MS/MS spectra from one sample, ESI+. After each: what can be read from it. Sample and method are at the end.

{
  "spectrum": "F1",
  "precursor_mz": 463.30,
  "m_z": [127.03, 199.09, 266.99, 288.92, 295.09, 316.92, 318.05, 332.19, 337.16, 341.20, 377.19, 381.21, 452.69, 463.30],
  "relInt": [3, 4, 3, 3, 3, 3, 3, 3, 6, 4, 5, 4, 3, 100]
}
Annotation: Tentative composition C25H44NaO6+. Another ion of the same compound would help confirm this. RT 6.4 min.

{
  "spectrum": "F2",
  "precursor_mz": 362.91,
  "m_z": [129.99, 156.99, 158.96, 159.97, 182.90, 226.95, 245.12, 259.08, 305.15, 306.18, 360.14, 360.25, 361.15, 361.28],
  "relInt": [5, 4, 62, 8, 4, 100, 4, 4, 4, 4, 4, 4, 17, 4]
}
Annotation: Reads as inorganic or metal-containing ion. Confidence 0.80. RT 12.0 min.

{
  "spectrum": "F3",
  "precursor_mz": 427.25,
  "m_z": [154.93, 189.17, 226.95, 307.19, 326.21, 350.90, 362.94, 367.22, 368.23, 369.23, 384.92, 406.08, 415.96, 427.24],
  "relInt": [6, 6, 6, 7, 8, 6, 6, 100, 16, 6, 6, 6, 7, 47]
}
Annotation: Tentative composition C24H36NaO5+. Confidence 0.62. RT 5.9 min.

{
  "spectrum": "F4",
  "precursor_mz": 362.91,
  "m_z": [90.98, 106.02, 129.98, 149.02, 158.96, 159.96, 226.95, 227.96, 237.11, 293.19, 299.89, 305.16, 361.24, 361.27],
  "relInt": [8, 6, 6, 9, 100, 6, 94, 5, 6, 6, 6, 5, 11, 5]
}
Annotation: Reads as inorganic or metal-containing ion. Confidence 0.80. RT 10.9 min.

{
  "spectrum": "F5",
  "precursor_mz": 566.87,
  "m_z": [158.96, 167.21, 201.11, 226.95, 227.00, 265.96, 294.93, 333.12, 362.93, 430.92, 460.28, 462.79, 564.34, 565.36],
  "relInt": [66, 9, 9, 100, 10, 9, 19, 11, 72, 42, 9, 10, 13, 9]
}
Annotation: Reads as inorganic or metal-containing ion. This scan alone may not settle the call. Confidence 0.60. RT 11.4 min.

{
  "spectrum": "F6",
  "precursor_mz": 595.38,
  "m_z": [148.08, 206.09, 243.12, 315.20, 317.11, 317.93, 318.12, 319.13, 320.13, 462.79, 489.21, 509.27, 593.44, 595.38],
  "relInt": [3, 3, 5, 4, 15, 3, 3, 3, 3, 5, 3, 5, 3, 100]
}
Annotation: [M+Na]+ of C31H56O9; best candidate, uncertain: CCCCCCCCCc1ccc(OCCOCCOCCOCCOCCOCCOCCOCCO)cc1. Another ion of the same compound would help confirm this. Confidence 0.57. RT 6.3 min.

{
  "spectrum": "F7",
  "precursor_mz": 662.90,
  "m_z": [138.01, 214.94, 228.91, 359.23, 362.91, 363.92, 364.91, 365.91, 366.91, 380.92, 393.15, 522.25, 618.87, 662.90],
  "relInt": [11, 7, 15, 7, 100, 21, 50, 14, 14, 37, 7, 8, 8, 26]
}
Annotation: Reads as inorganic or metal-containing ion. This scan alone may not settle the call. Confidence 0.73. RT 6.1 min.

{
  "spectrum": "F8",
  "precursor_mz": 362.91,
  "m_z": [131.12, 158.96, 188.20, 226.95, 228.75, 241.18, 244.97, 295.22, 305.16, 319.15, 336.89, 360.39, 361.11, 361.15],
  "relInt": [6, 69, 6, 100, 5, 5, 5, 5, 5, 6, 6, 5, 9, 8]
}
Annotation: Reads as inorganic or metal-containing ion. Confidence 0.80. RT 12.5 min.

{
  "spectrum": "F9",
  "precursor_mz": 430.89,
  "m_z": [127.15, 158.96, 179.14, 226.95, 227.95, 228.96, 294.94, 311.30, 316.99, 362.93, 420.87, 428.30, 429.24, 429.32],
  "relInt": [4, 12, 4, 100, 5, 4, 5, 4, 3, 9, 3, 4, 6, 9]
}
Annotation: Reads as inorganic or metal-containing ion. This scan alone may not settle the call. Confidence 0.61. RT 11.9 min.

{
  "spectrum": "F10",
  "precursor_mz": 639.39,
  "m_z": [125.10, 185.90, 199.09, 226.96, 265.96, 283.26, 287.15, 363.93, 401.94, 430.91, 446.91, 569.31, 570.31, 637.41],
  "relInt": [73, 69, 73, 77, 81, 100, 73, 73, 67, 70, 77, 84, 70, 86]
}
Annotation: Tentative composition C36H56NaO8+. This scan alone may not settle the call. RT 11.0 min.

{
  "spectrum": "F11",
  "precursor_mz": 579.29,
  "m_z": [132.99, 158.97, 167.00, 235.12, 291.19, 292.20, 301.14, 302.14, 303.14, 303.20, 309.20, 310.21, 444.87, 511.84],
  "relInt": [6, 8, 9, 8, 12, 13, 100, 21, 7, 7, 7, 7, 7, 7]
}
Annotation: Tentative composition C32H44NaO8+. This scan alone may not settle the call. Confidence 0.86. RT 6.3 min.

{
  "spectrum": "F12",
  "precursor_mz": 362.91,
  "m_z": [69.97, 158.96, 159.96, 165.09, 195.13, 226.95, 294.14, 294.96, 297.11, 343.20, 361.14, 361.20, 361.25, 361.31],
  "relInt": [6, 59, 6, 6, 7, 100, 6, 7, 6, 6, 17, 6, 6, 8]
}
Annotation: Reads as inorganic or metal-containing ion. Confidence 0.80. RT 11.5 min.

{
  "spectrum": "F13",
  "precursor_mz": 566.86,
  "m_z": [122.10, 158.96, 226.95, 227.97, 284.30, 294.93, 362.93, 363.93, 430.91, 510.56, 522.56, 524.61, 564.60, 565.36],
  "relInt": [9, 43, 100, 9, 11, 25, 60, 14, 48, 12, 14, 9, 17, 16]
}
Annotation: Reads as inorganic or metal-containing ion. This scan alone may not settle the call. Confidence 0.52. RT 12.0 min.

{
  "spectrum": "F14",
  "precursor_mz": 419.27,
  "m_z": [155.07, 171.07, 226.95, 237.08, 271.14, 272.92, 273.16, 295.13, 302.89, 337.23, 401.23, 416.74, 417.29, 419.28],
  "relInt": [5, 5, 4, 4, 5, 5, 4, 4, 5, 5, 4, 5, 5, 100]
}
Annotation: Tentative composition C23H40NaO5+. Another ion of the same compound would help confirm this. RT 6.5 min.

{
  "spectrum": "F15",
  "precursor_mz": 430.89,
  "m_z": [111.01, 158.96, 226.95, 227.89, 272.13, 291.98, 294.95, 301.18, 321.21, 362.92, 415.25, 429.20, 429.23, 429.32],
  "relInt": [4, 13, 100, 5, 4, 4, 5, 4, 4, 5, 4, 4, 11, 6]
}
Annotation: Reads as inorganic or metal-containing ion. Confidence 0.80. RT 12.4 min.

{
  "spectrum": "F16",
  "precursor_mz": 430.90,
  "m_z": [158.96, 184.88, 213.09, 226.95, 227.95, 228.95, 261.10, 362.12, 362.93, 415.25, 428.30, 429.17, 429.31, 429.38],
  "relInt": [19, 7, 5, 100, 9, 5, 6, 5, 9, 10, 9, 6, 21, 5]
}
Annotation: Reads as inorganic or metal-containing ion. This scan alone may not settle the call. Confidence 0.51. RT 10.9 min.

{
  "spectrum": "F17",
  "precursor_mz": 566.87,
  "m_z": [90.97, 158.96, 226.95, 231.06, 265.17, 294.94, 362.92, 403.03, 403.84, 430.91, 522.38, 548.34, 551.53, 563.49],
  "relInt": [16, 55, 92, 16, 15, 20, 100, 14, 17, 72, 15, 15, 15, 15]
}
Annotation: Reads as inorganic or metal-containing ion. This scan alone may not settle the call. Confidence 0.68. RT 10.9 min.

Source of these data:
Sample origin: Cyanobacteria
Mass spectrometer: maXis
Preparation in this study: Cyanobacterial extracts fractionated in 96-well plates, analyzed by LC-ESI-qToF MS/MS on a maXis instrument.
Method: LC-ESI-qToF MS/MS, maXis
Study: Cyanobacteria
